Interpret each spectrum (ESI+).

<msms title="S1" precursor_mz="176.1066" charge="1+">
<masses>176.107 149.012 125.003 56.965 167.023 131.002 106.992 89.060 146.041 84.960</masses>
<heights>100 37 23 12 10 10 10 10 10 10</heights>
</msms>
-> Composition C11H14NO+; not identified further. This ion alone may not settle the call. Much of the strong signal is not assigned to this ion. RT 1.5 min.

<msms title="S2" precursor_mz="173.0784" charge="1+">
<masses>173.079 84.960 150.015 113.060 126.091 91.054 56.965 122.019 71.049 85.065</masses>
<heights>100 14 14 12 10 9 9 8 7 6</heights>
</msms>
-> No annotation. RT 1.7 min.

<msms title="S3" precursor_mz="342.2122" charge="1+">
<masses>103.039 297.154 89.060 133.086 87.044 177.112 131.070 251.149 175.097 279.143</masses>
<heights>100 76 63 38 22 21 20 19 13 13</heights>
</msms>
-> Tentatively CCOC(=O)COCCOCCOCCOCCOCCO or a related isomer (C14H28O8, [M+NH4]+). RT 1.7 min.
Structure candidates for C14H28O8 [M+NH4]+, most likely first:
- CCOC(=O)COCCOCCOCCOCCOCCO, p=42%
- something else, p=58%
Annotated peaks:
- m/z 297.154 C12H25O8+ (loss of C2H7N)
- m/z 279.143 C12H23O7+ (loss of C2H9NO)
- m/z 251.149 C11H23O6+ (loss of C3H9NO2)
- m/z 177.112 C8H17O4+ (loss of C6H15NO4)
- m/z 175.097 C8H15O4+ (loss of C6H17NO4)
- m/z 131.070 C6H11O3+
- m/z 103.039 C4H7O3+
- m/z 89.060 C4H9O2+
- m/z 87.044 C4H7O2+

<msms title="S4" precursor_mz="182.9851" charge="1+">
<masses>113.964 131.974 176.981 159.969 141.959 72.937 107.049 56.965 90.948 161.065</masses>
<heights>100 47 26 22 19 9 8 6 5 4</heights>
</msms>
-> Reads as inorganic or metal-containing ion. RT 1.8 min.

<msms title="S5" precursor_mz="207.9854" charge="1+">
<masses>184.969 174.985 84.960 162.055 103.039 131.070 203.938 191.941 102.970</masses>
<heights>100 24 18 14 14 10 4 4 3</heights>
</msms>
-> Reads as inorganic or metal-containing ion. RT 1.6 min.

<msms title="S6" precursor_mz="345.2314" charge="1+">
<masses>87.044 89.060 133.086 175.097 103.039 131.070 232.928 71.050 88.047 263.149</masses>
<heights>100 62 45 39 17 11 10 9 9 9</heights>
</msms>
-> Likely heptaethylene glycol, OCCOCCOCCOCCOCCOCCOCCO (C14H30O8, [M+NH4]+). What was isolated is the M+1 isotope of that ion. RT 1.7 min.

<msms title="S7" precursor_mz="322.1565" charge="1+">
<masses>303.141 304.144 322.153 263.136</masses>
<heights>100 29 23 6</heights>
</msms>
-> No confident match or formula. RT 1.7 min.

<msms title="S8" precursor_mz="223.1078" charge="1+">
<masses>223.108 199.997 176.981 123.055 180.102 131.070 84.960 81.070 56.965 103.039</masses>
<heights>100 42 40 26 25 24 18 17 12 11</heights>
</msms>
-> Tentative composition C11H15N2O3+. A better scan would help confirm this. RT 1.7 min.

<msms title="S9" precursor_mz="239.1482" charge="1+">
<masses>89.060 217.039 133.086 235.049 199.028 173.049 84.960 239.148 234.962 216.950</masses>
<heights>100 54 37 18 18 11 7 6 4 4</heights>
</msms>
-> Likely pentaethylene glycol, OCCOCCOCCOCCOCCO (C10H22O6, [M+H]+). RT 1.6 min.
Structure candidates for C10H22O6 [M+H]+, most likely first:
- pentaethylene glycol, OCCOCCOCCOCCOCCO, p=72%
- 2-[2-[1-[2-(2-hydroxyethoxy)ethoxy]ethoxy]ethoxy]ethanol, CC(OCCOCCO)OCCOCCO, p=4%
- something else, p=24%
Annotated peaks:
- m/z 239.148 C10H23O6+ precursor
- m/z 89.060 C4H9O2+ (*CCOCCO)

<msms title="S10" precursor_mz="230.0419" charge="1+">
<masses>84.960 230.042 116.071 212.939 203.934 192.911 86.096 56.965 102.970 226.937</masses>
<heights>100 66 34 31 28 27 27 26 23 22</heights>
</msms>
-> Composition C10H9NNaO4+; not identified further. This ion alone may not settle the call. RT 1.5 min.

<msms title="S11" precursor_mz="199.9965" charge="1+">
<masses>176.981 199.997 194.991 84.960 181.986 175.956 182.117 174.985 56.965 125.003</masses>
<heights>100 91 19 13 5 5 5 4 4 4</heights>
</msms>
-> Reads as inorganic or metal-containing ion. RT 1.7 min.

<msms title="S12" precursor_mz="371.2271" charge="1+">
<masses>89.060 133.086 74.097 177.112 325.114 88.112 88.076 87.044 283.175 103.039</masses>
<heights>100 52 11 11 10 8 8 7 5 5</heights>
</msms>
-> Likely Octaethylene glycol, OCCOCCOCCOCCOCCOCCOCCOCCO (C16H34O9, [M+H]+). RT 1.7 min.
Structure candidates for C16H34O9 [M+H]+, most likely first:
- Octaethylene glycol, OCCOCCOCCOCCOCCOCCOCCOCCO, p=88%
- something else, p=12%
Annotated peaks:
- m/z 283.175 C12H27O7+ (*OCCOCCOCCOCCOCCOCCO)
- m/z 177.112 C8H17O4+ (*CCOCCOCCOCCO)
- m/z 103.039 C4H7O3+
- m/z 89.060 C4H9O2+ (*CCOCCO)
- m/z 87.044 C4H7O2+

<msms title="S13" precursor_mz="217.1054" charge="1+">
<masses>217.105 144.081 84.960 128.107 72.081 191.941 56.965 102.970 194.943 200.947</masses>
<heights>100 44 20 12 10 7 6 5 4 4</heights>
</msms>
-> Reads as inorganic or metal-containing ion. A better scan would help confirm this. RT 1.7 min.

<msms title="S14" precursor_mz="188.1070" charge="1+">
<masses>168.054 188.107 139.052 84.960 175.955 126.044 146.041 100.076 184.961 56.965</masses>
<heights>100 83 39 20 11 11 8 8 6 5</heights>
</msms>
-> Tentative composition C12H14NO+. A better scan would help confirm this. Much of the strong signal is not assigned to this ion. RT 1.7 min.

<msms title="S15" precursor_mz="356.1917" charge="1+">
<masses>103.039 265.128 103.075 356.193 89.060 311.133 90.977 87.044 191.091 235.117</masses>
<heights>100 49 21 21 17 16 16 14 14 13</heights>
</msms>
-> Tentative composition C14H30NO9+. RT 1.7 min.
Structure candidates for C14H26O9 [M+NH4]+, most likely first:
- CCOC(=O)COCCOCCOCCOCCOCC(=O)O, p=11%
- something else, p=89%
Annotated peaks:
- m/z 356.193 C14H30NO9+ precursor
- m/z 311.133 C12H23O9+ (loss of C2H7N)
- m/z 265.128 C11H21O7+ (loss of C3H9NO2)
- m/z 235.117 C10H19O6+ (loss of C4H11NO3)
- m/z 191.091 C8H15O5+ (loss of C6H15NO4)
- m/z 103.075 C5H11O2+
- m/z 103.039 C4H7O3+
- m/z 89.060 C4H9O2+
- m/z 87.044 C4H7O2+

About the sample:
Source: Homo sapiens
Acquired on: Q Exactive
Study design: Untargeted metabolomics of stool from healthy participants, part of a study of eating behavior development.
Clinical group: healthy
Method: C18 RP-UHPLC, Q Exactive, positive mode
Material: stool
Extract: ethanol-water (9:1)
Title: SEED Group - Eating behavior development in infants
